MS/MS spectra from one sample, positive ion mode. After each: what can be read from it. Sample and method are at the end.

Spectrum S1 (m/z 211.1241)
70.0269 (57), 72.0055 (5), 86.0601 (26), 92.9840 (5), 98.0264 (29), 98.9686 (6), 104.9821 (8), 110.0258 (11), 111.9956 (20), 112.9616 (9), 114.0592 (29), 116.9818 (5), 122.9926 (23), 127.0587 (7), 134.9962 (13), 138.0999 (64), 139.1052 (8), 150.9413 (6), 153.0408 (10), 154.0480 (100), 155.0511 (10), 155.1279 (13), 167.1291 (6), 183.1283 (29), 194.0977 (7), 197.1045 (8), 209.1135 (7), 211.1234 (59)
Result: Neutral losses: CO to 183.1283. Observed at 101 s.

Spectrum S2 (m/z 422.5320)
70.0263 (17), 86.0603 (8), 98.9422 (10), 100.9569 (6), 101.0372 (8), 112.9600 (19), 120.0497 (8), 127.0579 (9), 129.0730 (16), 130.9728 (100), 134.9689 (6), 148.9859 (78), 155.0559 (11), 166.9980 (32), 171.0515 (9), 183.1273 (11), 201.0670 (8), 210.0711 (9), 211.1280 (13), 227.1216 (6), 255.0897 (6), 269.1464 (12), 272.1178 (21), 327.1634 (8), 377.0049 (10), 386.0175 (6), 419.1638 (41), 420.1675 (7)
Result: Reads as inorganic or metal-containing ion. This scan alone may not settle the call. Observed at 120 s.

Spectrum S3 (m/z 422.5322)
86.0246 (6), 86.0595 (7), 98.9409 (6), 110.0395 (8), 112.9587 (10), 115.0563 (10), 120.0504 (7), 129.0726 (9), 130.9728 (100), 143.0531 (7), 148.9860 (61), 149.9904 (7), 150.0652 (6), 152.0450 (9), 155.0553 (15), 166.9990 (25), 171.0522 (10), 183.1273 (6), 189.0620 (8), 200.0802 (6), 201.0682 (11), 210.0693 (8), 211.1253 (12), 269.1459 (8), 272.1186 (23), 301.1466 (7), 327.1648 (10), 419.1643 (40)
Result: Reads as inorganic or metal-containing ion. This scan alone may not settle the call. Observed at 122 s.

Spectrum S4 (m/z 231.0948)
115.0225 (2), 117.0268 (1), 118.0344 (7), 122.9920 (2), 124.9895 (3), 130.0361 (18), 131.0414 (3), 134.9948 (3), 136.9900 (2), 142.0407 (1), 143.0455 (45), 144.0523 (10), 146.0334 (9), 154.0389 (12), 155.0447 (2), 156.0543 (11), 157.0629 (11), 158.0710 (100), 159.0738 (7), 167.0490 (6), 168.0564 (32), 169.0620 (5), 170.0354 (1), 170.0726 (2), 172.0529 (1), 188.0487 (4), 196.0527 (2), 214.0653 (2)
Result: No confident match or formula. Observed at 106 s.

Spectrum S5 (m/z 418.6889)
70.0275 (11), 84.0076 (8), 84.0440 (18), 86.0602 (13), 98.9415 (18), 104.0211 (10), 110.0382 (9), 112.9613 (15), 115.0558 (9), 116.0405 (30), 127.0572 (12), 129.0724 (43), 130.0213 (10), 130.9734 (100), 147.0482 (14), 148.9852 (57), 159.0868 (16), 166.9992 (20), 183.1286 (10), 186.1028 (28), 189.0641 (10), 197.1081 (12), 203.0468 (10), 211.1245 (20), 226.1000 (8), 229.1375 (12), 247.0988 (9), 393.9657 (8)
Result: By mass alone: 86.0602 C4H8NO+, 84.0440 C4H6NO+, 84.0076 C3H2NO2+. Commonly read as 84.0440 (glutamate or glutamine fragment), though other structures fit. Observed at 119 s.

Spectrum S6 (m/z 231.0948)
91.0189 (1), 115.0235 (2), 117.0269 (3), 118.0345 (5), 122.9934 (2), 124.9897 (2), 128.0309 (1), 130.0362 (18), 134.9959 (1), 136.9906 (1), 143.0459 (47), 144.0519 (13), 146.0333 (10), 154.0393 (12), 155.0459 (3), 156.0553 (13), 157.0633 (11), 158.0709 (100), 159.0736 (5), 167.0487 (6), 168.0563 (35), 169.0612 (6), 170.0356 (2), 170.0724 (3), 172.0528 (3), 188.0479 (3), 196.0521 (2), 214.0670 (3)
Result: No annotation. Observed at 107 s.

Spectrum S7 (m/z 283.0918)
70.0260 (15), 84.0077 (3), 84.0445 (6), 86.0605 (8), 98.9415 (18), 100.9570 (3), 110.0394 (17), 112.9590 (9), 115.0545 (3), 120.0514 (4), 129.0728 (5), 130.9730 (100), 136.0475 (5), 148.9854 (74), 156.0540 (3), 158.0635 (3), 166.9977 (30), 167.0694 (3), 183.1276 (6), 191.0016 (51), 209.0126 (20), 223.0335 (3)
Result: By mass alone: 86.0605 C4H8NO+, 84.0445 C4H6NO+. Observed at 97 s.

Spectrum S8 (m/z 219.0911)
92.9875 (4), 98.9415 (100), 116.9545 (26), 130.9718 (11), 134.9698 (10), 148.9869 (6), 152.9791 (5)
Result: Reads as inorganic or metal-containing ion. Observed at 113 s.

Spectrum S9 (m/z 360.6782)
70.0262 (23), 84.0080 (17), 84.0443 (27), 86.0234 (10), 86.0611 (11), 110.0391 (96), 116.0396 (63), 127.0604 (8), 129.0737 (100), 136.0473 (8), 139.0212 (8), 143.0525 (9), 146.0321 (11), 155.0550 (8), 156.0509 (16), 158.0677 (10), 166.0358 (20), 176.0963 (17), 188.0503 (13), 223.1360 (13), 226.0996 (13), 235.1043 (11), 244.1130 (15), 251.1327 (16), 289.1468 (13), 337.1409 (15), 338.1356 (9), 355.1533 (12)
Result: By mass alone: 86.0234 C3H4NO2+, 84.0443 C4H6NO+, 84.0080 C3H2NO2+. Commonly read as 84.0443 (glutamate or glutamine fragment), though other structures fit. Observed at 124 s.

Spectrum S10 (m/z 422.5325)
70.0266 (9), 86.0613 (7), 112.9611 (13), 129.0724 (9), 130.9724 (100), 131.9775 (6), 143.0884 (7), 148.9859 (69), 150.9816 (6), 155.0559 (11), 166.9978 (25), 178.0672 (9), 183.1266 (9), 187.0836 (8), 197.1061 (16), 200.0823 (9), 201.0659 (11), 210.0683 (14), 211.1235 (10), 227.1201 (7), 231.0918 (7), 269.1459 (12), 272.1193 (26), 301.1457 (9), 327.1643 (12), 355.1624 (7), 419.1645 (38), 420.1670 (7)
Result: Reads as inorganic or metal-containing ion. This scan alone may not settle the call. Observed at 117 s.

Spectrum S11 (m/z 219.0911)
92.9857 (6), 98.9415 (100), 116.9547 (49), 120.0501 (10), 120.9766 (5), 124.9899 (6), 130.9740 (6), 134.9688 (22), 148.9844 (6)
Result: Reads as inorganic or metal-containing ion. Observed at 114 s.

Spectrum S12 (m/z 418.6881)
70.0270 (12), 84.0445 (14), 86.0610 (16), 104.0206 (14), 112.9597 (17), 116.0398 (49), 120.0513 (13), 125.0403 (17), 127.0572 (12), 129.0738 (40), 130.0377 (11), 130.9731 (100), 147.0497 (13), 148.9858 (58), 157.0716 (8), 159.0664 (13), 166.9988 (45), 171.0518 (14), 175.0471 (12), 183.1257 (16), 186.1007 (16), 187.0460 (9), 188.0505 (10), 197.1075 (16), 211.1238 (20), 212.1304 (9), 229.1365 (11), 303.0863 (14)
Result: By mass alone: 159.0664 C8H7N4+, 84.0445 C4H6NO+. Observed at 116 s.

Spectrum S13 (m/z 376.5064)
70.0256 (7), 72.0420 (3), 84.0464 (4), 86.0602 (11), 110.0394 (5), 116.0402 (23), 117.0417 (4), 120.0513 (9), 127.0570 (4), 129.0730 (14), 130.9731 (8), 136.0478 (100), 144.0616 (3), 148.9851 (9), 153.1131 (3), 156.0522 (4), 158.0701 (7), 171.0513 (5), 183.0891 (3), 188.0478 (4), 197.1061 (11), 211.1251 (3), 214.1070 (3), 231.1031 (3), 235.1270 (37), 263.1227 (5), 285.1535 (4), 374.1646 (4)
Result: Reads as inorganic or metal-containing ion. This scan alone may not settle the call. Observed at 115 s.

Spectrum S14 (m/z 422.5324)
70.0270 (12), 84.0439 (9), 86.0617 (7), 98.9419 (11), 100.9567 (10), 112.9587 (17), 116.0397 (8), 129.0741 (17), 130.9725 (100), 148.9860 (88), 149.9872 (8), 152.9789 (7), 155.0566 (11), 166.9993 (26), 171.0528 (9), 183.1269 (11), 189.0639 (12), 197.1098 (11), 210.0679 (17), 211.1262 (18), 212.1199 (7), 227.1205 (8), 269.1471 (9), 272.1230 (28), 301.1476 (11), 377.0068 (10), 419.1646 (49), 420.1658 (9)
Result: Reads as inorganic or metal-containing ion. This scan alone may not settle the call. Observed at 119 s.

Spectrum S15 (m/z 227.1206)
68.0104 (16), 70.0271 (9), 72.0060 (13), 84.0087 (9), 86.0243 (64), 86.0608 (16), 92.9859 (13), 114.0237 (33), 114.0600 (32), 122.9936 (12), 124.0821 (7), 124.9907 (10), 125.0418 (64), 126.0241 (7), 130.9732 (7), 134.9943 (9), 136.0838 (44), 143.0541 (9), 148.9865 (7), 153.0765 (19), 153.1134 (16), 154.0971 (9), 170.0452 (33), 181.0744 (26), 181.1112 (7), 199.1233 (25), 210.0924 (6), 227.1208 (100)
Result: By mass alone: 153.1134 C7H13N4+. Observed at 125 s.

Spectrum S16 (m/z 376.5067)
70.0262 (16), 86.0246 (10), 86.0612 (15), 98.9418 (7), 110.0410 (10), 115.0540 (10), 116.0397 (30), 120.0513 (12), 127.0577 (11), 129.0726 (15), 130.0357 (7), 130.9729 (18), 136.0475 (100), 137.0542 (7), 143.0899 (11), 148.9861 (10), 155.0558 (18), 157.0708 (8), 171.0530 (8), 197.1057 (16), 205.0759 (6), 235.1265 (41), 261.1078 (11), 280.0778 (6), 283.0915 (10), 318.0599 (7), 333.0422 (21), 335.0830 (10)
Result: Reads as inorganic or metal-containing ion. This scan alone may not settle the call. Observed at 111 s.

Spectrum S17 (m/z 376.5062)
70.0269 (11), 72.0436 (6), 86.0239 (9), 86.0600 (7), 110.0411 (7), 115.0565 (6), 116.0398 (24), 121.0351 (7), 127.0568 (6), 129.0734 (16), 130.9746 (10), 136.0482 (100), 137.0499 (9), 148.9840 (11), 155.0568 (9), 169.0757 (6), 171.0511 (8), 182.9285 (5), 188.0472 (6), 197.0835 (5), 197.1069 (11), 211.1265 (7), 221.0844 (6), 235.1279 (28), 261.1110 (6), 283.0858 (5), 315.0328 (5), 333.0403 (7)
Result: Reads as inorganic or metal-containing ion. This scan alone may not settle the call. Observed at 113 s.

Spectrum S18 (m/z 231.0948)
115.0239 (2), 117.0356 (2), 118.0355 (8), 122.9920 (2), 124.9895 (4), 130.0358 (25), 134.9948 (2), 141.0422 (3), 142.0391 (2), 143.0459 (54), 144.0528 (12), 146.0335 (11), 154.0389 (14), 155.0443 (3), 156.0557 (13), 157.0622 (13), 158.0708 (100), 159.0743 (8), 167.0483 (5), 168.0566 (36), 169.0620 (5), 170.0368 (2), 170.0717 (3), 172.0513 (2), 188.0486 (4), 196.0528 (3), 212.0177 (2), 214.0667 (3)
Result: Not annotated. Observed at 110 s.

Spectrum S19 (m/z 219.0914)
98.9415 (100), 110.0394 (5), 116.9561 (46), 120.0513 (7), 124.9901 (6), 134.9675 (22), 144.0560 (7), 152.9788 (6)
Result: Reads as inorganic or metal-containing ion. Observed at 111 s.

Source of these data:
Species: Staphylococcus sp.
Mass spectrometer: impact HD
Study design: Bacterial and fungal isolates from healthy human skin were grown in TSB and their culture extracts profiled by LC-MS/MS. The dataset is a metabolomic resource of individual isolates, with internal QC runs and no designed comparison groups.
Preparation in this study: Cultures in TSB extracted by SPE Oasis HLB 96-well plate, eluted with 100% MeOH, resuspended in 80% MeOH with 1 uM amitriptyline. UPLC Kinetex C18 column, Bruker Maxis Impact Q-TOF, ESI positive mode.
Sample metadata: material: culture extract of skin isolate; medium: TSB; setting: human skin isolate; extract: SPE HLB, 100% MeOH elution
Data set: Human Skin Microbiome Isolates
Keywords: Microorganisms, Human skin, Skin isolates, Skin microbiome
